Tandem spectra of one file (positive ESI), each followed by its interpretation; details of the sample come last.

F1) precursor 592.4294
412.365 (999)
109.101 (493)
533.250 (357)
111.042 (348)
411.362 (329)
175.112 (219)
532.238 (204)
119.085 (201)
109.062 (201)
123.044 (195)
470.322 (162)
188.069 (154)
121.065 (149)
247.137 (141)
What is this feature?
Mass differences fit C6H12O6 to 412.365. Fragments with one fitting formula: 109.101 C8H13+. Retention time: 15.1 min.

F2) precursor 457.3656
107.085 (999) [C8H11+]
131.087 (613)
109.101 (463) [C8H13+]
133.101 (364)
149.095 (270) [C10H13O+]
123.078 (251)
119.084 (249) [C9H11+]
159.118 (234)
137.058 (217) [C8H9O2+]
149.132 (185) [C11H17+]
130.072 (168)
135.078 (159)
135.116 (150) [C10H15+]
160.123 (144)
Annotation?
Ion formula probably C30H49O3+. Confidence 0.88. Retention time: 15.2 min.

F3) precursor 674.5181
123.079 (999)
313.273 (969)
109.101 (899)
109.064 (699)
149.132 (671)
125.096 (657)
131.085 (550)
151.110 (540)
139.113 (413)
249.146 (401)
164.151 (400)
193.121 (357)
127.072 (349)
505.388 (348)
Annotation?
Fragments with one fitting formula: 139.113 C9H15O+, 109.101 C8H13+. Retention time: 15.2 min.

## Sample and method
Organism: Oldenlandia diffusa
Acquired on: 6545 Q-TOF LC/MS
Preparation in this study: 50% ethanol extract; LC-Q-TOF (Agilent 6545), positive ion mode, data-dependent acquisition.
This injection: material: herbal medicine (traditional Chinese medicine) extract; extract: 50% ethanol
Dataset: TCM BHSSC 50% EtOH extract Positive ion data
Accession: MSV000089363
